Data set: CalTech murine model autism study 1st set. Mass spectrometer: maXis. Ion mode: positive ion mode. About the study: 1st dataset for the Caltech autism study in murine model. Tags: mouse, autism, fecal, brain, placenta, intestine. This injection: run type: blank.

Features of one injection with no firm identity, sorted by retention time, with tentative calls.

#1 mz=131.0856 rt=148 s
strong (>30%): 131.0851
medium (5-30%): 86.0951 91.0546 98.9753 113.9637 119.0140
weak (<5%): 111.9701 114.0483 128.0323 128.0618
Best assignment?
Unassigned.

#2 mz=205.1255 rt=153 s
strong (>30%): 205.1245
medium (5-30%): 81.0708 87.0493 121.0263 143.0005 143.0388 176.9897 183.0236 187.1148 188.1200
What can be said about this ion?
Tentative composition C10H21O2S+.

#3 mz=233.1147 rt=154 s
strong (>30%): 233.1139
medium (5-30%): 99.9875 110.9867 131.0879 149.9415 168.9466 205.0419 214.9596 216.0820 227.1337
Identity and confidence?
Ion formula C12H18NaO3+; adduct and structure open. This ion alone may not settle the call.

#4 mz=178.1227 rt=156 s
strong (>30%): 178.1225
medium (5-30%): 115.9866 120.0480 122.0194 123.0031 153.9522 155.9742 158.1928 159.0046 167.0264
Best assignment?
Tentative composition C11H16NO+.

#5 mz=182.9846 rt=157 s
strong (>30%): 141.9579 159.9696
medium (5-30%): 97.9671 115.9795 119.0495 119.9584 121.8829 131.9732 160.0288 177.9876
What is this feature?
Reads as inorganic or metal-containing ion. Estimated probability 0.80.

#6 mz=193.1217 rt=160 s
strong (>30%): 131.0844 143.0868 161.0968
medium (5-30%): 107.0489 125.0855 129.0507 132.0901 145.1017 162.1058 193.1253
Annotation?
Ion formula C12H17O2+; adduct and structure open. A better scan would help confirm this.

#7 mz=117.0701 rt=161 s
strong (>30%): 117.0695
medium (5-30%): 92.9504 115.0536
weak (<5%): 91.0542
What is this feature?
Ion formula C9H9+; adduct and structure open.

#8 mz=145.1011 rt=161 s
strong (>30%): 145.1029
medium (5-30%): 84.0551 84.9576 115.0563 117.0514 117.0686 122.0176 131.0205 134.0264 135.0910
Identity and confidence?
Precursor loses C2H4 to 117.0686.

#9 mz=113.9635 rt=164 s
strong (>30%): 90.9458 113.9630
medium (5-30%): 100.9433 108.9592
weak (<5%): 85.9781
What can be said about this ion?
Likely iron adduct ion: FeC2H4NO+. Estimated probability 0.96.

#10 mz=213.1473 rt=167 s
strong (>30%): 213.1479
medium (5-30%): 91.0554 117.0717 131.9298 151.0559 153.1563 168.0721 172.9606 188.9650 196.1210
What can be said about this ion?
Tentative composition C12H21O3+. A better scan would help confirm this.

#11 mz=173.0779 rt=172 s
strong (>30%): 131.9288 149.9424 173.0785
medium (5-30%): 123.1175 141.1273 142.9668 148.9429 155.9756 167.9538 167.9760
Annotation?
Not annotated.

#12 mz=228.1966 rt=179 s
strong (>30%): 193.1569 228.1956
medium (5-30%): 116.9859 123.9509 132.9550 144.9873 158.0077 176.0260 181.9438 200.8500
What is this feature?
Tentative composition C13H26NO2+. Some main peaks are unassigned, so the spectrum may be mixed.

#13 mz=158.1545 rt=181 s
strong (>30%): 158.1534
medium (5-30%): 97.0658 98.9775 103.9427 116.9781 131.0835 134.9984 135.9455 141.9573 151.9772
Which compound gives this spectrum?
Tentative composition C9H20NO+. A better scan would help confirm this.

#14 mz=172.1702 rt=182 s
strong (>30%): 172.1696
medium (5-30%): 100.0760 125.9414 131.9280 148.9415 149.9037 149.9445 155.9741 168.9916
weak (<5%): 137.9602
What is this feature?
Tentative composition C10H22NO+. A better scan would help confirm this.

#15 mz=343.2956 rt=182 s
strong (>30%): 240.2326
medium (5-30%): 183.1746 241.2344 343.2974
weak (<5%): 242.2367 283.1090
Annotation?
Ion formula C19H39N2O3+; adduct and structure open. A better scan would help confirm this. Estimated probability 0.97.
Peak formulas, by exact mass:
- 183.1746 C12H23O+
- 240.2326 C15H30NO+
- 343.2974 C19H39N2O3+ (precursor)

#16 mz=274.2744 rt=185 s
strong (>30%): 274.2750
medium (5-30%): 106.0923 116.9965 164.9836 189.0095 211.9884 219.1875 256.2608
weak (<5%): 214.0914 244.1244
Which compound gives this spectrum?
Tentative composition C16H36NO2+.

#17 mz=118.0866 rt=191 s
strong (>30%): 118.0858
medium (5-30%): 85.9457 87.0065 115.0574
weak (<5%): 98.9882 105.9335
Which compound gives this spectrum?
Tentative composition C5H12NO2+. A better scan would help confirm this.

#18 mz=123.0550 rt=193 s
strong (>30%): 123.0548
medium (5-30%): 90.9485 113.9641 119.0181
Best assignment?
Tentative composition C6H7N2O+.

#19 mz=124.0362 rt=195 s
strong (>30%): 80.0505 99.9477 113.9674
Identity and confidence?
Reads as inorganic or metal-containing ion. A better scan would help confirm this. Estimated probability 0.71.

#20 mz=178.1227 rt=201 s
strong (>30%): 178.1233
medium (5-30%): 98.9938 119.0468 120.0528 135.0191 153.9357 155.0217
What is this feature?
Tentative composition C11H16NO+. A better scan would help confirm this.

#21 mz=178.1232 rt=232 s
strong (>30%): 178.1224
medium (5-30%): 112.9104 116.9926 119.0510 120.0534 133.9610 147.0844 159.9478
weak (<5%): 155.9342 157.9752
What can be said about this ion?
Ion formula C11H16NO+; adduct and structure open. A better scan would help confirm this.

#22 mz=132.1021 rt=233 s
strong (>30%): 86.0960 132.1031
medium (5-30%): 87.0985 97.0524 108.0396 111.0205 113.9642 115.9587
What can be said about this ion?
Precursor loses CH2O2 to 86.0960.

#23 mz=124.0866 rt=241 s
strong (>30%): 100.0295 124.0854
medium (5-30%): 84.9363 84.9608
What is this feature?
Tentative composition C6H10N3+.

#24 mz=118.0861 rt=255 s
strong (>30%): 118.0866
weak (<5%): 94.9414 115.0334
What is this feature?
Tentative composition C5H12NO2+. A better scan would help confirm this.

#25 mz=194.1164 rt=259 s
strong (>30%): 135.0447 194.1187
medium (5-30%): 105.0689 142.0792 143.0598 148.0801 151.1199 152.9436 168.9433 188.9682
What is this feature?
Unassigned.

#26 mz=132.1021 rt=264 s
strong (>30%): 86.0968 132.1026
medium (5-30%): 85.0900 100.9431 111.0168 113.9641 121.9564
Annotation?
Ion formula C6H14NO2+; adduct and structure open. A better scan would help confirm this.

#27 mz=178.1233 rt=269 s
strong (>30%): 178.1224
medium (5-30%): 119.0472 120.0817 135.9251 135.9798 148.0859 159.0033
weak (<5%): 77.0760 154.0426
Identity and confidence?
Tentative composition C11H16NO+. A better scan would help confirm this.

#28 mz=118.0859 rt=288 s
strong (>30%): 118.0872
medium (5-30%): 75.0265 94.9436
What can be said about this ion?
Tentative composition C5H12NO2+. A better scan would help confirm this.

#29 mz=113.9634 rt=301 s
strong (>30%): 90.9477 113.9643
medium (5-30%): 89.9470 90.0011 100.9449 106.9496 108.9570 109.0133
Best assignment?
Likely iron adduct ion: FeC2H4NO+. Estimated probability 0.96.

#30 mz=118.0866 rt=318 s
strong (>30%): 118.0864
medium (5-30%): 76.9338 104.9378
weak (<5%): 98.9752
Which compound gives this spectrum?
Tentative composition C5H12NO2+. A better scan would help confirm this.
